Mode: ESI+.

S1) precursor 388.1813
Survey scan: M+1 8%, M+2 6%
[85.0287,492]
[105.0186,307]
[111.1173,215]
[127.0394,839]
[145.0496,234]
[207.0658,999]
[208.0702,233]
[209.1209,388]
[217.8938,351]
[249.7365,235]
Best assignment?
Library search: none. Formula: undetermined. Small ions: 145.0496 C6H9O4+, 127.0394 C6H7O3+, 111.1173 C8H15+, 105.0186 C3H5O4+, 85.0287 C4H5O2+. Retention 0.4 min. Collision energy 30.

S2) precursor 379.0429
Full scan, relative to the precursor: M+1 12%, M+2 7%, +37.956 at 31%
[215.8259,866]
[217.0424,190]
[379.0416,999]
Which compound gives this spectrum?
Ion formula C15H16KO9+; adduct and structure open. Another ion of the same compound would help confirm this. Retention 0.4 min. Collision energy 30.

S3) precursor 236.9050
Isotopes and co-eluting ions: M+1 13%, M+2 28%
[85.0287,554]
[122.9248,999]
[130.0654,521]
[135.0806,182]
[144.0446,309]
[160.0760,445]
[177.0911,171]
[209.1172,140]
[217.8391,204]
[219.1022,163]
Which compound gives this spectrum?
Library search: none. Formula: undetermined. Retention 0.4 min. Collision energy 30.

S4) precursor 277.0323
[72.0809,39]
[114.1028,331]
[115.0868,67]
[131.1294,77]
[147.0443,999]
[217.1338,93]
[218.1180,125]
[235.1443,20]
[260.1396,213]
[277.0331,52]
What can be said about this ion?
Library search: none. Formula: undetermined. The spectrum may be mixed. Retention 0.4 min. Collision energy 30.

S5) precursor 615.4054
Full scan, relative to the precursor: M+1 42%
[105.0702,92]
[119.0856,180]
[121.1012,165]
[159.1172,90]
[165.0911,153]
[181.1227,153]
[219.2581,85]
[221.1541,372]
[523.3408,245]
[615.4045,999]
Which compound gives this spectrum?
Ion formula probably C40H55O5+. Retention 1.1 min. Collision energy 30.
Peak formulas, by exact mass: m/z 615.4045 C40H55O5+ (precursor) | m/z 221.1541 C14H21O2+ | m/z 181.1227 C11H17O2+ | m/z 165.0911 C10H13O2+ | m/z 159.1172 C12H15+ | m/z 121.1012 C9H13+ | m/z 119.0856 C9H11+ | m/z 105.0702 C8H9+

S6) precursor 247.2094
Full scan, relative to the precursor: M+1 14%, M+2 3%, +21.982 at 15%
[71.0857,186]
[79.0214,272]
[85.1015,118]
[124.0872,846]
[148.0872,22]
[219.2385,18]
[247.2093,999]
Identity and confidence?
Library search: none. Formula: undetermined. Small ions: 85.1015 C6H13+, 71.0857 C5H11+. Retention 1.5 min. Collision energy 30.

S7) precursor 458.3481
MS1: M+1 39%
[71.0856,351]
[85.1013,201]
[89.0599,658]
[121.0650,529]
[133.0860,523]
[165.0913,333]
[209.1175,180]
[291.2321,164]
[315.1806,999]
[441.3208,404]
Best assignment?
[M+NH4]+ of C25H44O6; a weak lead is CCCCCCCCCc1ccc(OCCOCCOCCOCCOCCO)cc1 or something close to it. Class: Benzene and substituted derivatives. Retention 1.6 min. Collision energy 30.
Peak formulas, by exact mass: m/z 441.3208 C25H45O6+ loss of NH3 | m/z 315.1806 C16H27O6+ loss of C9H21N | m/z 209.1175 C12H17O3+ | m/z 165.0913 C10H13O2+ | m/z 121.0650 C8H9O+ | m/z 85.1013 C6H13+ | m/z 71.0856 C5H11+
Ranked candidates for C25H44O6 [M+NH4]+: CCCCCCC(C)(C)c1ccc(OCCOCCOCCOCCOCCO)cc1, p=28% | CCCCCCCCCc1ccc(OCCOCCOCCOCCOCCO)cc1, p=14% | not listed, p=58%

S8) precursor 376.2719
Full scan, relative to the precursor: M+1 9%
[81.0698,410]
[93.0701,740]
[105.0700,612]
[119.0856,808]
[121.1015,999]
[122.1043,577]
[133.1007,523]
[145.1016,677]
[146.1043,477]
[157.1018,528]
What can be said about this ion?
Ion formula probably C27H35O+. What was isolated is the M+1 isotope of that ion. Retention 1.7 min. Collision energy 30.

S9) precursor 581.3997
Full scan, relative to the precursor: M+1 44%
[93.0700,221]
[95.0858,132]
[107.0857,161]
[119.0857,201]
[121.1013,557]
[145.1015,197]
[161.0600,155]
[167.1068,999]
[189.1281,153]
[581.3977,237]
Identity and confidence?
Likely formula C40H52O3 ([M+H]+, ion C40H53O3+). Retention 2.2 min. Collision energy 30.
Peak formulas, by exact mass: m/z 581.3977 C40H53O3+ (precursor) | m/z 189.1281 C13H17O+ | m/z 167.1068 C10H15O2+ | m/z 161.0600 C10H9O2+ | m/z 145.1015 C11H13+ | m/z 121.1013 C9H13+ | m/z 119.0857 C9H11+ | m/z 107.0857 C8H11+ | m/z 95.0858 C7H11+ | m/z 93.0700 C7H9+

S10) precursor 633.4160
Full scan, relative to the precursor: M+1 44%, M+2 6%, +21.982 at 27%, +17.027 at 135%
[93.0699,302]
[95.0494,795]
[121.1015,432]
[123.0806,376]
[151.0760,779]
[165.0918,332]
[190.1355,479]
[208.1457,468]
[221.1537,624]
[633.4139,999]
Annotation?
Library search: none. Formula: undetermined. Small ions: 151.0760 C9H11O2+, 123.0806 C8H11O+, 121.1015 C9H13+, 95.0494 C6H7O+, 93.0699 C7H9+. Retention 2.3 min. Collision energy 30.

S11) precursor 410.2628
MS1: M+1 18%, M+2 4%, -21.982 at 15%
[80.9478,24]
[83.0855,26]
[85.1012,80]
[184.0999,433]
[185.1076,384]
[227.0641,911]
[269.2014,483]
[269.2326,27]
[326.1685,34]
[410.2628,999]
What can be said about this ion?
Ion formula probably C25H36N3S+. Retention 2.3 min. Collision energy 30.
Peak formulas, by exact mass: m/z 410.2628 C25H36N3S+ (precursor) | m/z 269.2014 C18H25N2+ loss of C7H11NS | m/z 227.0641 C13H11N2S+ loss of C12H25N | m/z 185.1076 C12H13N2+ | m/z 184.0999 C12H12N2+• | m/z 85.1012 C6H13+

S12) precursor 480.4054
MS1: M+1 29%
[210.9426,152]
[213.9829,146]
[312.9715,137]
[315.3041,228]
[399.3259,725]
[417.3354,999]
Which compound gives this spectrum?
Ion formula probably C29H54NO4+. Retention 2.7 min. Collision energy 30.

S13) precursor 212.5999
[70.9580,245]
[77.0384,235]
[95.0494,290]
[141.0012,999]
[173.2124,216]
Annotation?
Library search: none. Formula: undetermined. The spectrum may be mixed. Retention 3.9 min. Collision energy 30.

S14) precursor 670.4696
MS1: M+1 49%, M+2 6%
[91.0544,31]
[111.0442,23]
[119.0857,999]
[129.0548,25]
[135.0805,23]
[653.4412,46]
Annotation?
Ion formula probably C40H64NO7+. Retention 4.2 min. Collision energy 30.
Peak formulas, by exact mass: m/z 653.4412 C40H61O7+ loss of NH3 | m/z 119.0857 C9H11+

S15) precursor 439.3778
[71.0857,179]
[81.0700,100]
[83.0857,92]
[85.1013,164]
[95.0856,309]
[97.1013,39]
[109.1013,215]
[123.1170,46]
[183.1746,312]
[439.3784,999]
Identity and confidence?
Ion formula C27H51O4+; adduct and structure open. Class: Glycerolipids. Retention 4.2 min. Collision energy 30.
Peak formulas, by exact mass: m/z 439.3784 C27H51O4+ (precursor) | m/z 183.1746 C12H23O+ | m/z 123.1170 C9H15+ | m/z 109.1013 C8H13+ | m/z 97.1013 C7H13+ | m/z 95.0856 C7H11+ | m/z 85.1013 C6H13+ | m/z 83.0857 C6H11+ | m/z 81.0700 C6H9+ | m/z 71.0857 C5H11+

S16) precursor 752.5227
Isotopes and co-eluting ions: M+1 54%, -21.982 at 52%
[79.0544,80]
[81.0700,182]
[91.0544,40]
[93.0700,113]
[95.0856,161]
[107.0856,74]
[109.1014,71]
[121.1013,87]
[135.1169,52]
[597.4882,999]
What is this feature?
Likely formula C40H76NO8P ([M+Na]+, ion C40H76NNaO8P+). Class: Glycerophospholipids. Another ion of the same compound would help confirm this. Retention 4.4 min. Collision energy 30.
Peak formulas, by exact mass: m/z 597.4882 C39H65O4+ loss of CH11NNaO4P | m/z 135.1169 C10H15+ | m/z 121.1013 C9H13+ | m/z 109.1014 C8H13+ | m/z 107.0856 C8H11+ | m/z 95.0856 C7H11+ | m/z 93.0700 C7H9+ | m/z 91.0544 C7H7+ | m/z 81.0700 C6H9+ | m/z 79.0544 C6H7+

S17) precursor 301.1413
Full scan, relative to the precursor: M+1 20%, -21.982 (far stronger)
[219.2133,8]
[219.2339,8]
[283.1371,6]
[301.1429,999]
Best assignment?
Ion formula C16H22NaO4+; adduct and structure open. Another ion of the same compound would help confirm this. Retention 4.8 min. Collision energy 30.

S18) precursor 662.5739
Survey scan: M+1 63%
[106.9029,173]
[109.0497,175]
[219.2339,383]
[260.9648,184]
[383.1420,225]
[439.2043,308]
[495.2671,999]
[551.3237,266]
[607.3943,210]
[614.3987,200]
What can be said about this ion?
Ion formula C41H76NO5+; adduct and structure open. Retention 5.9 min. Collision energy 30.

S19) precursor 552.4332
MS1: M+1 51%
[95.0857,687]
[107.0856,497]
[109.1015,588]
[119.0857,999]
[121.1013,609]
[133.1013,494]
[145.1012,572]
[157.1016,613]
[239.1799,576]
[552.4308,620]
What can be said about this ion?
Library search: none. Formula: undetermined. Small ions: 157.1016 C12H13+, 145.1012 C11H13+, 133.1013 C10H13+, 121.1013 C9H13+, 119.0857 C9H11+, 109.1015 C8H13+, 107.0856 C8H11+, 95.0857 C7H11+. Retention 6.3 min. Collision energy 30.

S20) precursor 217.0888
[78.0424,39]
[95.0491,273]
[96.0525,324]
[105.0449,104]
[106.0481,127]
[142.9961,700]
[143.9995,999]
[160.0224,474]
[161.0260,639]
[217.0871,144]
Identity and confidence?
Likely magnesium adduct ion: MgC4H16N3O4Na+. Retention 6.5 min. Collision energy 30.

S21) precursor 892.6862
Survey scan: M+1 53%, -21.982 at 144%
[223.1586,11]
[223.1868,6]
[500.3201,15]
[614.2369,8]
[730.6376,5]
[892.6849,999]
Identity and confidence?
Likely formula C50H95NO10 ([M+Na]+, ion C50H95NNaO10+). Retention 6.7 min. Collision energy 30.

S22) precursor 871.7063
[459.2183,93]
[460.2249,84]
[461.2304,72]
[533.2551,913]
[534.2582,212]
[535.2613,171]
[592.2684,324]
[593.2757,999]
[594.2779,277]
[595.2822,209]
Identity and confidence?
Ion formula probably C50H96NO10+. What was isolated is the M+1 isotope of that ion. The spectrum may be mixed. Retention 6.8 min. Collision energy 30.

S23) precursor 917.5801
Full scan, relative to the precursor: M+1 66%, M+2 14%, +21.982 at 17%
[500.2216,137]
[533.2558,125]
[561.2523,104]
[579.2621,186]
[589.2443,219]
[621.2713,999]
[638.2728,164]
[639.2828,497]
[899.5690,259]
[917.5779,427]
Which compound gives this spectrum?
Ion formula probably C56H77N4O7+. Retention 7.2 min. Collision energy 30.
Peak formulas, by exact mass: m/z 917.5779 C56H77N4O7+ (precursor) | m/z 899.5690 C56H75N4O6+ loss of H2O | m/z 639.2828 C36H39N4O7+ | m/z 638.2728 C36H38N4O7+• | m/z 621.2713 C36H37N4O6+ | m/z 589.2443 C35H33N4O5+ | m/z 561.2523 C36H35NO5+• | m/z 533.2558 C33H33N4O3+

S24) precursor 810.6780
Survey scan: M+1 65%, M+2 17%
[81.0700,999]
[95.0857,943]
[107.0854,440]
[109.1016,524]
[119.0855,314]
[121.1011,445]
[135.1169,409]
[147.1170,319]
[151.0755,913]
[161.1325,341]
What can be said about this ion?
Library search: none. Formula: undetermined. Small ions: 161.1325 C12H17+, 151.0755 C9H11O2+, 147.1170 C11H15+, 135.1169 C10H15+, 121.1011 C9H13+, 119.0855 C9H11+, 109.1016 C8H13+, 107.0854 C8H11+, 95.0857 C7H11+, 81.0700 C6H9+. Retention 7.2 min. Collision energy 30.

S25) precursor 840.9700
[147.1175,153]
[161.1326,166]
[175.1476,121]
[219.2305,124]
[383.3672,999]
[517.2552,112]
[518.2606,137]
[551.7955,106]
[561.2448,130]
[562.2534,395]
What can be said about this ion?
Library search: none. Formula: undetermined. Small ions: 161.1326 C12H17+. Retention 7.2 min. Collision energy 30.

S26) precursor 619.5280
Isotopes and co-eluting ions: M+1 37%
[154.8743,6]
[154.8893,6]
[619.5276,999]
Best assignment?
Ion formula C37H72NaO5+; adduct and structure open. Another ion of the same compound would help confirm this. Retention 7.5 min. Collision energy 30.

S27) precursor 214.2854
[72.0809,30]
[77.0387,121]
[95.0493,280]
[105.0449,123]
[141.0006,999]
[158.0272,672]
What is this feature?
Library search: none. Formula: undetermined. The spectrum may be mixed. Retention 7.9 min. Collision energy 30.

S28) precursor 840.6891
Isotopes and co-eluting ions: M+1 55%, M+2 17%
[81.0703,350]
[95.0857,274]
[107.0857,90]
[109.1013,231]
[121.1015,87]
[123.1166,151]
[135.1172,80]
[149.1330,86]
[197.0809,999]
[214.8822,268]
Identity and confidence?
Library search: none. Formula: undetermined. Small ions: 149.1330 C11H17+, 135.1172 C10H15+, 123.1166 C9H15+, 121.1015 C9H13+, 109.1013 C8H13+, 107.0857 C8H11+, 95.0857 C7H11+, 81.0703 C6H9+. Retention 8.5 min. Collision energy 30.

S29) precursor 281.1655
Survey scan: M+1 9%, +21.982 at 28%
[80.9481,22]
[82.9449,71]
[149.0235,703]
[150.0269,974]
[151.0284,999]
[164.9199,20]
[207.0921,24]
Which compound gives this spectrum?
Ion formula probably C16H23O4+. What was isolated is the M+2 isotope of that ion. Retention 10.5 min. Collision energy 30.

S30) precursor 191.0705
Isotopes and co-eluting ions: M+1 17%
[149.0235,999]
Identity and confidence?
Ion formula C11H11O3+; adduct and structure open. Retention 10.5 min. Collision energy 30.
Peak formulas, by exact mass: m/z 149.0235 C8H5O3+ loss of C3H6
Ranked candidates for C11H12O4 [M+H-H2O]+: 2-propoxycarbonylbenzoic acid, CCCOC(=O)c1ccccc1C(=O)O, p=40% | not listed, p=60%

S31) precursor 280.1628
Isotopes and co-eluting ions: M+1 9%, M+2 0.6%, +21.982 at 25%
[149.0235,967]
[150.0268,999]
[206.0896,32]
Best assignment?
Ion formula C16H23O4+; adduct and structure open. What was isolated is the M+1 isotope of that ion. Retention 10.9 min. Collision energy 30.

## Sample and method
Species: Arabidopsis thaliana
Mass spectrometer: Thermo Q Exactive HF hybrid Orbitrap
Sample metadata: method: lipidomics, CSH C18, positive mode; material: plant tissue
Data set: Arabidopsis Nit1 knockout metabolomics
